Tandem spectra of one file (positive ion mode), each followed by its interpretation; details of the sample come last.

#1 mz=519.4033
519.4058:100[C32H55O5+ (precursor)] 379.2822:6 287.7615:4 239.2379:5 225.1482:5[C13H21O3+] 207.1381:26[C13H19O2+] 189.1277:9[C13H17O+] 171.1164:17[C13H15+] 161.1329:9[C12H17+] 147.1165:32 145.1012:9[C11H13+] 143.0853:8[C11H11+] 137.9604:4 135.1173:5 133.1010:14 131.0855:4[C10H11+] 129.0698:9[C10H9+] 123.0802:7[C8H11O+] 121.1013:6 119.0854:17[C9H11+] 117.0698:9[C9H9+] 109.1013:17[C8H13+] 107.0855:21[C8H11+] 105.0698:33[C8H9+] 97.1012:8[C7H13+] 95.0853:38[C7H11+] 95.0491:15[C6H7O+] 93.0699:51[C7H9+] 91.0542:30[C7H7+] 85.1011:12[C6H13+] 83.0856:20[C6H11+] 83.0492:9[C5H7O+] 81.0700:49[C6H9+] 81.0337:7[C5H5O+] 79.0544:50[C6H7+] 71.0857:22[C5H11+]
Assignment: Tentative composition C32H55O5+. Elutes at 8.4 min.

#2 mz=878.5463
519.4040:100[C32H55O5+] 313.2734:45[C19H37O3+] 281.1747:48[C16H25O4+] 207.1375:14[C13H19O2+] 189.1267:5[C13H17O+] 171.1170:11[C13H15+] 161.1322:4[C12H17+] 161.0965:2 147.1166:19 145.1009:5[C11H13+] 143.0850:3 133.1009:6 129.0701:7[C10H9+] 123.0804:3 119.0853:7[C9H11+] 109.1012:6[C8H13+] 107.0854:6[C8H11+] 105.0697:10[C8H9+] 97.1009:2 95.0854:14[C7H11+] 95.0491:5[C6H7O+] 93.0698:23[C7H9+] 91.0542:11[C7H7+] 85.1013:6[C6H13+] 83.0857:6[C6H11+] 83.0493:4[C5H7O+] 81.0699:14[C6H9+] 81.0341:2 79.0544:21[C6H7+] 71.0858:9[C5H11+]
Assignment: Likely formula C44H76O16 ([M+NH4]+, ion C44H80NO16+). Elutes at 8.5 min.

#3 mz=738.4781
541.3881:100[C34H53O5+] 335.2579:50[C21H35O3+] 335.2189:3 281.1744:30[C16H25O4+] 261.2207:6[C18H29O+] 207.1384:13[C13H19O2+] 189.1271:6[C13H17O+] 173.1322:4 171.1166:15[C13H15+] 161.1325:8[C12H17+] 149.1320:5[C11H17+] 147.1166:22 145.1011:8[C11H13+] 143.0853:6[C11H11+] 135.1169:8 133.1011:10 131.0855:4 129.0699:8[C10H9+] 123.0802:4 121.1012:13 119.0854:13[C9H11+] 117.0695:5[C9H9+] 109.1011:11[C8H13+] 109.0647:3 107.0854:18[C8H11+] 105.0699:22[C8H9+] 97.1010:3 97.0649:3 95.0855:27[C7H11+] 95.0491:9[C6H7O+] 93.0698:41[C7H9+] 91.0541:23[C7H7+] 83.0856:4[C6H11+] 83.0492:4[C5H7O+] 81.0700:29[C6H9+] 79.0544:32[C6H7+]
Assignment: Likely formula C40H64O11 ([M+NH4]+, ion C40H68NO11+). Another ion of the same compound would help confirm this. Elutes at 8.6 min.

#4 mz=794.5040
597.4141:70[C37H57O6+] 517.3510:4 365.2318:36[C21H33O5+] 307.2264:73[C19H31O3+] 291.1951:100[C18H27O3+] 273.1841:11[C18H25O2+] 233.1901:7[C16H25O+] 223.1327:17[C13H19O3+] 215.1794:9[C16H23+] 173.1319:4 159.1166:6[C12H15+] 149.1326:6[C11H17+] 147.1164:5 147.0803:4 145.1012:10[C11H13+] 135.1166:10 133.1008:9 131.0855:11[C10H11+] 125.0961:8[C8H13O+] 123.0803:4 121.1010:19 119.0854:12[C9H11+] 117.0696:6[C9H9+] 109.1010:13[C8H13+] 107.0854:17[C8H11+] 107.0491:4 105.0698:11[C8H9+] 97.1011:10[C7H13+] 97.0282:7[C5H5O2+] 95.0854:21[C7H11+] 95.0489:7[C6H7O+] 93.0698:37[C7H9+] 91.0541:16[C7H7+] 83.0855:6[C6H11+] 81.0700:29[C6H9+] 79.0543:32[C6H7+]
Assignment: Likely formula C43H68O12 ([M+NH4]+, ion C43H72NO12+). Elutes at 8.6 min.

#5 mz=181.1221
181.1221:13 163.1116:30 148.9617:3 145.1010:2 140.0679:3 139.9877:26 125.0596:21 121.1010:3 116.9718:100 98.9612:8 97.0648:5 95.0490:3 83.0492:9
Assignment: Tentative composition C11H17O2+. The call may need more than this one scan. Much of the strong signal is not assigned to this ion. Elutes at 8.6 min.

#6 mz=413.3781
413.3777:15[C29H49O+ (precursor)] 203.1429:11[C14H19O+] 189.1272:100[C13H17O+] 188.1194:2 175.1116:21[C12H15O+] 174.1038:11[C12H14O+•] 161.0963:2 149.0960:73[C10H13O+] 121.1008:2
Assignment: [M+H-H2O]+ of C29H50O2; probably alpha-Tocopherol, Cc1c(C)c2c(c(C)c1O)CCC(C)(CCCC(C)CCCC(C)CCCC(C)C)O2 or a near isomer. Elutes at 8.6 min.
Structure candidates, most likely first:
- alpha-Tocopherol, Cc1c(C)c2c(c(C)c1O)CCC(C)(CCCC(C)CCCC(C)CCCC(C)C)O2 as [M+H-H2O]+ (33%)
- 2,5,7,8-tetramethyl-2-(4,8,12-trimethyltridecyl)chromene, Cc1cc(C)c2c(c1C)OC(C)(CCCC(C)CCCC(C)CCCC(C)C)C=C2 as [M+H]+ (in silico) (4%)
- 2-hexadecyl-2,5,7,8-tetramethyl-3,4-dihydrochromen-6-ol, CCCCCCCCCCCCCCCCC1(C)CCc2c(C)c(O)c(C)c(C)c2O1 as [M+H-H2O]+ (3%)
- Cc1cc(C)c2c(c1C)OC(C)(CCCC(C)CCCC(C)CCCC(C)C)C(O)C2 as [M+H-H2O]+ (3%)
- Cc1c(C)c2c(c(C)c1O)CC(C)(CCCC(C)CCCC(C)CCCC(C)C)OC2 as [M+H-H2O]+ (3%)
- other (54%)

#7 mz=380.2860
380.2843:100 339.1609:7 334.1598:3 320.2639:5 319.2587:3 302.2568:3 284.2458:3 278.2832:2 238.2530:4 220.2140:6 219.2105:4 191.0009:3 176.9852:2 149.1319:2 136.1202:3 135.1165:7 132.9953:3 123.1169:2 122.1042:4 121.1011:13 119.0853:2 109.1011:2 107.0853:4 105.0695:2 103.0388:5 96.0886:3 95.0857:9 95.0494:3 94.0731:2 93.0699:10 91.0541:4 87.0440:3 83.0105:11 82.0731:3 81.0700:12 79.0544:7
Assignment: Mass differences fit C2H4O2 to 320.2639. By mass alone: 149.1319 C11H17+, 119.0853 C9H11+, 109.1011 C8H13+, 107.0853 C8H11+, 105.0695 C8H9+, 103.0388 C4H7O3+, 95.0857 C7H11+, 95.0494 C6H7O+, 93.0699 C7H9+, 91.0541 C7H7+, 87.0440 C4H7O2+, 81.0700 C6H9+, 79.0544 C6H7+. Possible markers: 91.0541 (benzyl or tropylium). Elutes at 8.8 min.

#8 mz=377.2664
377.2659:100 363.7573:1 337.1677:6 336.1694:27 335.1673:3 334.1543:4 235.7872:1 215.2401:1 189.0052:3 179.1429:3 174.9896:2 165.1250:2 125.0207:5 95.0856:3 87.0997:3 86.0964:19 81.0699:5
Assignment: By mass alone: 95.0856 C7H11+, 86.0964 C5H12N+, 81.0699 C6H9+. Possible markers: 86.0964 (leucine or isoleucine immonium). Elutes at 8.8 min.

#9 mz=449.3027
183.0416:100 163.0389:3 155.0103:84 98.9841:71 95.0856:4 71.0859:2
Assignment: Ranked ion formulas (unconfirmed): C23H46O6P+ 0.74. If right, neutral C23H45O6P, [M+H]+. Under C23H46O6P+: assigned ions: 183.0416 C5H12O5P+, 155.0103 C3H8O5P+, 98.9841 H4O4P+. Elutes at 8.9 min.

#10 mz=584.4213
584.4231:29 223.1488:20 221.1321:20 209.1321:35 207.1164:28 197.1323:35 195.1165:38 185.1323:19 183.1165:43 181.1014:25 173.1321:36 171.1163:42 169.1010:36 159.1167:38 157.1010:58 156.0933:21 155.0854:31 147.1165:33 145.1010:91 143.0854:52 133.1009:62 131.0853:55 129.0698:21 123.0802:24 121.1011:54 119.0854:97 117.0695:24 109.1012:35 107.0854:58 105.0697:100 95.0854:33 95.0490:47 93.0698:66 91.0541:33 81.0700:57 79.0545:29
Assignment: By mass alone: 173.1321 C13H17+, 171.1163 C13H15+, 169.1010 C13H13+, 159.1167 C12H15+, 157.1010 C12H13+, 155.0854 C12H11+, 145.1010 C11H13+, 143.0854 C11H11+, 131.0853 C10H11+, 129.0698 C10H9+, 123.0802 C8H11O+, 119.0854 C9H11+, 117.0695 C9H9+, 109.1012 C8H13+, 107.0854 C8H11+, 105.0697 C8H9+, 95.0854 C7H11+, 95.0490 C6H7O+, 93.0698 C7H9+, 91.0541 C7H7+, 81.0700 C6H9+, 79.0545 C6H7+. Possible markers: 91.0541 (benzyl or tropylium). Ranked ion formulas (unconfirmed): C38H54N3O2+ 0.25. Elutes at 8.9 min.

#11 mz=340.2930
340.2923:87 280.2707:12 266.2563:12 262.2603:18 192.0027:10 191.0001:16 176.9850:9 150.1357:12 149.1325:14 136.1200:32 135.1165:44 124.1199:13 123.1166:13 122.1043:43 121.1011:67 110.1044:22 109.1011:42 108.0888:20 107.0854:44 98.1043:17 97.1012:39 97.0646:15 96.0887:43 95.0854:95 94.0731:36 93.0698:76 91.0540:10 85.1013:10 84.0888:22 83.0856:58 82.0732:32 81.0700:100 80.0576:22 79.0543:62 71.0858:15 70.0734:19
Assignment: Likely the lipid MG 18:1 (C21H40O4, [M+H-H2O]+). The selected precursor is its M+1 isotope peak. Elutes at 8.9 min.

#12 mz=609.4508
609.4512:100[C39H61O5+ (precursor)] 335.2572:11[C21H35O3+] 275.2004:46[C18H27O2+] 257.1902:16[C18H25O+] 219.1739:79[C15H23O+] 185.1321:10[C14H17+] 183.1165:7[C14H15+] 173.1325:12[C13H17+] 171.1167:11[C13H15+] 169.1009:9[C13H13+] 161.1322:11[C12H17+] 159.1166:23[C12H15+] 157.1008:7[C12H13+] 149.1326:9[C11H17+] 147.1167:18 145.1009:41[C11H13+] 143.0852:9[C11H11+] 137.0957:8[C9H13O+] 135.1166:25 133.1010:29 131.0854:34[C10H11+] 121.1009:24 119.0854:42[C9H11+] 117.0700:22[C9H9+] 109.1011:25[C8H13+] 109.0647:11[C7H9O+] 107.0853:39[C8H11+] 105.0697:38[C8H9+] 97.0646:9[C6H9O+] 95.0855:51[C7H11+] 95.0492:9[C6H7O+] 93.0698:61[C7H9+] 91.0542:47[C7H7+] 83.0855:10[C6H11+] 81.0699:67[C6H9+] 79.0543:58[C6H7+]
Assignment: Tentative composition C39H61O5+. Elutes at 8.9 min.

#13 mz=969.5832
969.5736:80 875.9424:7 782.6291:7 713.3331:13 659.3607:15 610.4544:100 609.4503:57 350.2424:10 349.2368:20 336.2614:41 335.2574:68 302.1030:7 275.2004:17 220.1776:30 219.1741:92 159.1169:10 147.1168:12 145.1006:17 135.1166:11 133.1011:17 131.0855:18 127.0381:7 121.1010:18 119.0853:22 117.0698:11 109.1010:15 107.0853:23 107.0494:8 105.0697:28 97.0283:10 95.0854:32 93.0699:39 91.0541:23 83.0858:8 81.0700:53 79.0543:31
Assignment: By mass alone: 159.1169 C12H15+, 145.1006 C11H13+, 131.0855 C10H11+, 119.0853 C9H11+, 117.0698 C9H9+, 109.1010 C8H13+, 107.0853 C8H11+, 107.0494 C7H7O+, 105.0697 C8H9+, 97.0283 C5H5O2+, 95.0854 C7H11+, 93.0699 C7H9+, 91.0541 C7H7+, 83.0858 C6H11+, 81.0700 C6H9+, 79.0543 C6H7+. Possible markers: 91.0541 (benzyl or tropylium). Elutes at 8.9 min.

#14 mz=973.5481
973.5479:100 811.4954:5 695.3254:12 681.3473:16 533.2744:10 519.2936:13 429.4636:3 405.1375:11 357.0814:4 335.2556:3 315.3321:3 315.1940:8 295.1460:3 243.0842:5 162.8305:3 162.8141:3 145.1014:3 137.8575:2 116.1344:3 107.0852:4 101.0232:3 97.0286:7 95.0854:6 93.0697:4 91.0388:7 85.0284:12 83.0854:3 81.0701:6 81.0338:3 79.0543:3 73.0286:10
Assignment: Mass differences fit C6H10O5 to 811.4954. By mass alone: 145.1014 C11H13+, 107.0852 C8H11+, 101.0232 C4H5O3+, 97.0286 C5H5O2+, 95.0854 C7H11+, 93.0697 C7H9+, 91.0388 C3H7O3+, 85.0284 C4H5O2+, 83.0854 C6H11+, 81.0701 C6H9+, 81.0338 C5H5O+, 79.0543 C6H7+, 73.0286 C3H5O2+. Elutes at 8.9 min.

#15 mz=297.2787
297.2791:11[C19H37O2+ (precursor)] 265.2523:66[C18H33O+ (CH4O lost)] 247.2417:97[C18H31+ (CH6O2 lost)] 205.1947:6 195.1739:6[C13H23O+] 191.1791:16 181.1586:8[C12H21O+] 177.1635:23 167.1427:9[C11H19O+] 165.1637:9[C12H21+] 163.1478:32[C12H19+] 153.1271:12[C10H17O+] 151.1479:10[C11H19+] 149.1323:53[C11H17+] 139.1115:17[C9H15O+] 137.1323:12[C10H17+] 135.1166:80 129.0908:8[C7H13O2+] 125.1323:11[C9H17+] 125.0959:20[C8H13O+] 123.1166:25 121.1010:74 111.1166:35[C8H15+] 111.0803:29[C7H11O+] 109.1010:50[C8H13+] 107.0854:58[C8H11+] 97.1011:83[C7H13+] 97.0647:37[C6H9O+] 95.0854:84[C7H11+] 93.0698:58[C7H9+] 85.1012:26[C6H13+] 83.0856:100[C6H11+] 83.0492:9[C5H7O+] 81.0699:82[C6H9+] 79.0543:29[C6H7+] 71.0857:37[C5H11+]
Assignment: Likely formula C19H36O2 ([M+H]+, ion C19H37O2+). Class: Fatty Acyls. Elutes at 9.0 min.

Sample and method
The study covers: Homo sapiens, Solanum lycopersicum
MS platform: Q Exactive
Preparation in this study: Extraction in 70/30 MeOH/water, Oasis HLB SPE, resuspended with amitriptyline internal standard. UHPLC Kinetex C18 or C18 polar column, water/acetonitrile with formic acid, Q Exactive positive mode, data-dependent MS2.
Extract: 70/30 methanol/water, SPE
Group: mixture percent fecal 1_fecal 2_tomato_serum: 25_0_75_0
Method: C18-RTshift chromatography, positive mode, Q Exactive
Material: mixture of extracts
Study: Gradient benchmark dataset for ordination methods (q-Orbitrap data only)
